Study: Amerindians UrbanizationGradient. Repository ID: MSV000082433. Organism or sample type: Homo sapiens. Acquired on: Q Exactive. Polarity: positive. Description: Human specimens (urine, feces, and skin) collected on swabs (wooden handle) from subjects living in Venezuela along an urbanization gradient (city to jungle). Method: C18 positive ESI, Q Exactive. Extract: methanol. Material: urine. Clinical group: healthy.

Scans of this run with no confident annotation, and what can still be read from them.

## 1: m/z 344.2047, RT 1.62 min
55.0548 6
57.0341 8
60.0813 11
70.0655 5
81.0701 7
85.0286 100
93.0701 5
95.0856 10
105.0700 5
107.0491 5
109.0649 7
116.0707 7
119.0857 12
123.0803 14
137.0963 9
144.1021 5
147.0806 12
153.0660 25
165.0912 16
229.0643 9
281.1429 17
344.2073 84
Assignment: Likely formula C17H29NO6 ([M+H]+, ion C17H30NO6+). (p = 0.90).
Annotated peaks: 55.0548: C4H7+; 57.0341: C3H5O+; 60.0813: C3H10N+; 70.0655: C4H8N+; 81.0701: C6H9+; 85.0286: C4H5O2+; 93.0701: C7H9+; 95.0856: C7H11+; 105.0700: C8H9+; 107.0491: C7H7O+; 109.0649: C7H9O+; 116.0707: C5H10NO2+; 119.0857: C9H11+; 123.0803: C8H11O+; 137.0963: C9H13O+; 144.1021: C7H14NO2+; 147.0806: C10H11O+; 165.0912: C10H13O2+; 344.2073: precursor

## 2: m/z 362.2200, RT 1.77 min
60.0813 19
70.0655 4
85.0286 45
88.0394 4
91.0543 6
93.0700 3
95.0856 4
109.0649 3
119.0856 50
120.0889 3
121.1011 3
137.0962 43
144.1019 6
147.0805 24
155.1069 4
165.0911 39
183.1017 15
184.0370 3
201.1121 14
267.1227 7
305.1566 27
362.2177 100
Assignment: Tentatively the lipid CAR 10:1;O3 (C17H31NO7, [M+H]+). (p = 0.50).
Annotated peaks: 60.0813: C3H10N+; 70.0655: C4H8N+; 85.0286: C4H5O2+; 88.0394: C3H6NO2+; 91.0543: C7H7+; 93.0700: C7H9+; 95.0856: C7H11+; 109.0649: C7H9O+; 119.0856: C9H11+; 121.1011: C9H13+; 137.0962: C9H13O+; 144.1019: C7H14NO2+; 147.0805: C10H11O+; 155.1069: C9H15O2+; 165.0911: C10H13O2+; 183.1017: C10H15O3+; 201.1121: C10H17O4+; 267.1227: C14H19O5+ (C3H13NO2 lost); 362.2177: precursor

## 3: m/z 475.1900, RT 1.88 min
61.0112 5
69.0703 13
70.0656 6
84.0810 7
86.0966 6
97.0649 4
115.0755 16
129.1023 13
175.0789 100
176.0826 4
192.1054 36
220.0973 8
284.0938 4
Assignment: Small ions: 86.0966 C5H12N+, 84.0810 C5H10N+, 70.0656 C4H8N+, 69.0703 C5H9+. Ranked ion formulas (unconfirmed): C24H31N2O6S+ (100% of fragment height). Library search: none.

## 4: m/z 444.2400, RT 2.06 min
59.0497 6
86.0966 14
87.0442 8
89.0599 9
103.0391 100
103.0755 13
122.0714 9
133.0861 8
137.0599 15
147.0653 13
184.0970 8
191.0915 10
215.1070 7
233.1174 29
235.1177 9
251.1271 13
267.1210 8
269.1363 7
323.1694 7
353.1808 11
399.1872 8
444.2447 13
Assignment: Small ions: 103.0391 C4H7O3+, 89.0599 C4H9O2+, 87.0442 C4H7O2+, 86.0966 C5H12N+, 59.0497 C3H7O+. Formula: undetermined. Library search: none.

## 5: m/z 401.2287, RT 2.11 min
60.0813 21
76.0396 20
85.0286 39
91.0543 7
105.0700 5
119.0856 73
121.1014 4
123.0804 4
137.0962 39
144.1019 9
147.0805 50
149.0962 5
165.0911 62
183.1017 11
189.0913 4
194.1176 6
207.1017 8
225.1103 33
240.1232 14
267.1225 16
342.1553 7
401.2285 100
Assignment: Best ion formula, uncertain: C22H34NaO5+. The call may need more than this one scan. (p = 0.58).
Annotated peaks: 85.0286: C4H5O2+; 91.0543: C7H7+; 105.0700: C8H9+; 119.0856: C9H11+; 121.1014: C9H13+; 123.0804: C8H11O+; 137.0962: C9H13O+; 147.0805: C10H11O+; 149.0962: C10H13O+; 165.0911: C10H13O2+; 183.1017: C10H15O3+; 189.0913: C12H13O2+; 207.1017: C12H15O3+; 225.1103: C10H18NaO4+; 267.1225: C14H19O5+; 401.2285: precursor

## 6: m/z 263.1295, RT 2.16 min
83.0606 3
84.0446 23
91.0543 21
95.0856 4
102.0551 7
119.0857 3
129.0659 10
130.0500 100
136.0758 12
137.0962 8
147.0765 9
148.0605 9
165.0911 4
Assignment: Small ions: 91.0543 C7H7+. Commonly read as 91.0543 (benzyl or tropylium), though other structures fit. Formula: undetermined. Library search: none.

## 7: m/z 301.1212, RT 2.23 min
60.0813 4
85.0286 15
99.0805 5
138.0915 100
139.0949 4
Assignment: Likely formula C13H20N2O4S ([M+H]+, ion C13H21N2O4S+). Class: Carboxylic acids and derivatives. (p = 0.83).
Annotated peaks: 60.0813: C3H10N+; 85.0286: C4H5O2+; 99.0805: C6H11O+; 138.0915: C8H12NO+

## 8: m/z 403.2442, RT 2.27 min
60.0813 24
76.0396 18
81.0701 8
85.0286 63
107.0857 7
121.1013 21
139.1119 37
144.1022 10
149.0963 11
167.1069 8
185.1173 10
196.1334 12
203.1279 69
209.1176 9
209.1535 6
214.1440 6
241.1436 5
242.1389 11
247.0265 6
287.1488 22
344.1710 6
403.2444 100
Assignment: Best ion formula, uncertain: C19H35N2O7+. (p = 0.59).
Annotated peaks: 60.0813: C3H10N+; 76.0396: C2H6NO2+; 81.0701: C6H9+; 85.0286: C4H5O2+; 107.0857: C8H11+; 121.1013: C9H13+; 139.1119: C9H15O+; 144.1022: C7H14NO2+; 149.0963: C10H13O+; 167.1069: C10H15O2+; 185.1173: C10H17O3+; 196.1334: C11H18NO2+; 203.1279: C10H19O4+; 209.1176: C12H17O3+; 209.1535: C13H21O2+; 214.1440: C11H20NO3+; 241.1436: C13H21O4+; 242.1389: C12H20NO4+; 287.1488: C14H23O6+; 344.1710: C16H26NO7+ (C3H9N lost); 403.2444: precursor

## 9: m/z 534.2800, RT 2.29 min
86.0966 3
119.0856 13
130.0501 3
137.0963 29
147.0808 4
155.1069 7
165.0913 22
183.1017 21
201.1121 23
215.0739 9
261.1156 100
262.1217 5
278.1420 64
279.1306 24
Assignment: Small ions: 119.0856 C9H11+. Ranked ion formulas (unconfirmed): C29H45NO4PS+ (100% of fragment height). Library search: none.

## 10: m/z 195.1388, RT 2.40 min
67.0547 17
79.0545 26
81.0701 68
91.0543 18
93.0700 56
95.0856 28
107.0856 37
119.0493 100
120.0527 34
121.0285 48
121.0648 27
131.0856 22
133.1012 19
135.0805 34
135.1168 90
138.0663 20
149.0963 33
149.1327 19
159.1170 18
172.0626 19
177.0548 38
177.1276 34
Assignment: The ion is C12H19O2+. (p = 1.00).
Annotated peaks: 67.0547: C5H7+; 79.0545: C6H7+; 81.0701: C6H9+; 91.0543: C7H7+; 93.0700: C7H9+; 95.0856: C7H11+; 107.0856: C8H11+ (C4H8O2 lost); 121.0648: C8H9O+ (C4H10O lost); 131.0856: C10H11+ (C2H8O2 lost); 133.1012: C10H13+ (C2H6O2 lost); 135.0805: C9H11O+ (C3H8O lost); 135.1168: C10H15+ (C2H4O2 lost); 149.0963: C10H13O+ (C2H6O lost); 149.1327: C11H17+ (CH2O2 lost); 159.1170: C12H15+ (2 H2O lost); 177.1276: C12H17O+ (H2O lost)

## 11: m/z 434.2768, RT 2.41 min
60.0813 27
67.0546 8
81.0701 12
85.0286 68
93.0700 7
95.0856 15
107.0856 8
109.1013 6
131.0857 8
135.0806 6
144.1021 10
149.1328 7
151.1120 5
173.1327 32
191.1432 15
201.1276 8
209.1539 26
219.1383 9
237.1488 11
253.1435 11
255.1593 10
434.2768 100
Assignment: Small ions: 173.1327 C13H17+, 149.1328 C11H17+, 131.0857 C10H11+, 109.1013 C8H13+, 107.0856 C8H11+, 95.0856 C7H11+, 93.0700 C7H9+, 85.0286 C4H5O2+, 81.0701 C6H9+, 67.0546 C5H7+, 60.0813 C3H10N+. Commonly read as 85.0286 (the acylcarnitine marker), though other structures fit. Ranked ion formulas (unconfirmed): C21H40NO8+ (95% of fragment height). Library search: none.

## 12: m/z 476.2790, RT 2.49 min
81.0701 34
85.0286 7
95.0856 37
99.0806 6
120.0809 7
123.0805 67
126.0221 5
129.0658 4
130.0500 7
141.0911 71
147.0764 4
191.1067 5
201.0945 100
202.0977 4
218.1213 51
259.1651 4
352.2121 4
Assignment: Small ions: 130.0500 C5H8NO3+, 120.0809 C8H10N+, 95.0856 C7H11+, 85.0286 C4H5O2+, 81.0701 C6H9+. Ranked ion formulas (unconfirmed): C22H42N3O6S+ (100% of fragment height). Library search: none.

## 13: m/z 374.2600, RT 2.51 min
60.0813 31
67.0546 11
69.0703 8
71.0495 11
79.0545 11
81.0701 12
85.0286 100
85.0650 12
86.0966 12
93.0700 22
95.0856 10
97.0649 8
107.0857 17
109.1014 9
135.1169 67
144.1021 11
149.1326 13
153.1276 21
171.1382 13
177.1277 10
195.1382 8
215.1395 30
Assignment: Small ions: 149.1326 C11H17+, 135.1169 C10H15+, 109.1014 C8H13+, 107.0857 C8H11+, 95.0856 C7H11+, 93.0700 C7H9+, 86.0966 C5H12N+, 85.0286 C4H5O2+, 81.0701 C6H9+, 79.0545 C6H7+, 71.0495 C4H7O+, 69.0703 C5H9+, 67.0546 C5H7+, 60.0813 C3H10N+. Commonly read as 85.0286 (the acylcarnitine marker), though other structures fit. Formula: undetermined. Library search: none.

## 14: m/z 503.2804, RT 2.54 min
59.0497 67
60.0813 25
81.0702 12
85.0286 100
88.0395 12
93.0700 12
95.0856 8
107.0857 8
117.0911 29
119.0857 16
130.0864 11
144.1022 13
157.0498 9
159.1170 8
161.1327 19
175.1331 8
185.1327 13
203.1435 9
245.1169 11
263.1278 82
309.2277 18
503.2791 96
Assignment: Small ions: 161.1327 C12H17+, 159.1170 C12H15+, 119.0857 C9H11+, 107.0857 C8H11+, 95.0856 C7H11+, 93.0700 C7H9+, 88.0395 C3H6NO2+, 85.0286 C4H5O2+, 81.0702 C6H9+, 60.0813 C3H10N+, 59.0497 C3H7O+. Commonly read as 85.0286 (the acylcarnitine marker), though other structures fit. Formula: undetermined. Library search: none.

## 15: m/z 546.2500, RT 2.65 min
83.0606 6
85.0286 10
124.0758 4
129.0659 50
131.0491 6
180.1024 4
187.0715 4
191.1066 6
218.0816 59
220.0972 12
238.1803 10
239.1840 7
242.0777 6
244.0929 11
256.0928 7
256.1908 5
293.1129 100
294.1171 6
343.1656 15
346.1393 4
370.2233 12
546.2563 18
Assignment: Small ions: 129.0659 C5H9N2O2+, 85.0286 C4H5O2+, 83.0606 C4H7N2+. Formula: undetermined. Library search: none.

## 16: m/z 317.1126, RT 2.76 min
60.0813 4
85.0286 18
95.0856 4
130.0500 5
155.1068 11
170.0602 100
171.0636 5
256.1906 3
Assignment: Likely formula C16H16N2O5 ([M+H]+, ion C16H17N2O5+). (p = 0.89).
Structure candidates for C16H16N2O5 [M+H]+, most likely first: O=C(O)CCC(NC(=O)C=Cc1c[nH]c2ccccc12)C(=O)O (in silico), p=0.12; O=C(O)CCC(NC(=O)C=Cc1cc2ccccc2[nH]1)C(=O)O (in silico), p=0.05; other, p=0.83
Annotated peaks: 60.0813: C3H10N+; 85.0286: C4H5O2+; 95.0856: C7H11+; 130.0500: C5H8NO3+; 170.0602: C11H8NO+

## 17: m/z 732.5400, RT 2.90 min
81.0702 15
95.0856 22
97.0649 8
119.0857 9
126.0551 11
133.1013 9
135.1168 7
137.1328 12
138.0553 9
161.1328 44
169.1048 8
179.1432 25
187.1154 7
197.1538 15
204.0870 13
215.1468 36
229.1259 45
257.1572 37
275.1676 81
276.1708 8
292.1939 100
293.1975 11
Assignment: Small ions: 161.1328 C12H17+, 138.0553 C7H8NO2+, 137.1328 C10H17+, 135.1168 C10H15+, 133.1013 C10H13+, 119.0857 C9H11+, 95.0856 C7H11+, 81.0702 C6H9+. Formula: undetermined. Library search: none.

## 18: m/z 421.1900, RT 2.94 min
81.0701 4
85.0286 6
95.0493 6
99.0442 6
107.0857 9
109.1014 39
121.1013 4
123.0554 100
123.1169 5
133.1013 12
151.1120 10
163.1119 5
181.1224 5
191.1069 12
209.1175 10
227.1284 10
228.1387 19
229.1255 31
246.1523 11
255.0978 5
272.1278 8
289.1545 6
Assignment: Best ion formula, uncertain: C18H30NO10+. The selected precursor is its M+1 isotope peak.

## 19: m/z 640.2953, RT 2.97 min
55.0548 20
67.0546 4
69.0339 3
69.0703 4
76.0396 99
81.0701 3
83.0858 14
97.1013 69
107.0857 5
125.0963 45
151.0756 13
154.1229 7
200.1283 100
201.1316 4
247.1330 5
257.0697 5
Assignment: Small ions: 107.0857 C8H11+, 97.1013 C7H13+, 83.0858 C6H11+, 76.0396 C2H6NO2+, 55.0548 C4H7+. Ranked ion formulas (unconfirmed): C31H46NO13+ (93% of fragment height). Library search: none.

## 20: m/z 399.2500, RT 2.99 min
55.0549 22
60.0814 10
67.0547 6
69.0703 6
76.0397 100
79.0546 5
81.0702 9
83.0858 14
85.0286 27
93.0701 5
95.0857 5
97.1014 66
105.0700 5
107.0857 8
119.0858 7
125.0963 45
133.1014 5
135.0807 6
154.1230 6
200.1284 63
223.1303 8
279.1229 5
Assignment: Possibly a dimer of the ion at 200.1284. Small ions: 154.1230 C9H16NO+, 133.1014 C10H13+, 119.0858 C9H11+, 107.0857 C8H11+, 97.1014 C7H13+, 93.0701 C7H9+, 85.0286 C4H5O2+, 83.0858 C6H11+, 81.0702 C6H9+, 79.0546 C6H7+, 76.0397 C2H6NO2+, 69.0703 C5H9+, 67.0547 C5H7+, 60.0814 C3H10N+, 55.0549 C4H7+. Commonly read as 85.0286 (the acylcarnitine marker), though other structures fit. Ranked ion formulas (unconfirmed): C20H35N2O6+ (97% of fragment height). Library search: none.

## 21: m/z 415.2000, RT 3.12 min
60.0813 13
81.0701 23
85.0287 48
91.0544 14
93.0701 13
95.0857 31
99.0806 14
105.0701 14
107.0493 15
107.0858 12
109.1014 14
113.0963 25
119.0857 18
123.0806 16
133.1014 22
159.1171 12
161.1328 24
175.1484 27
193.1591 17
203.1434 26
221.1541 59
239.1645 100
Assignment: Small ions: 161.1328 C12H17+, 159.1171 C12H15+, 133.1014 C10H13+, 119.0857 C9H11+, 109.1014 C8H13+, 107.0858 C8H11+, 105.0701 C8H9+, 95.0857 C7H11+, 93.0701 C7H9+, 91.0544 C7H7+, 85.0287 C4H5O2+, 81.0701 C6H9+, 60.0813 C3H10N+. Commonly read as 85.0287 (the acylcarnitine marker), though other structures fit. Formula: undetermined. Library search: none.

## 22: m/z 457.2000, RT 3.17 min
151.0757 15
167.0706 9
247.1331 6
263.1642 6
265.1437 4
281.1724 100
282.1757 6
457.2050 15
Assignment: Ranked ion formulas (unconfirmed): C21H33N2O7S+ (100% of fragment height). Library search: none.
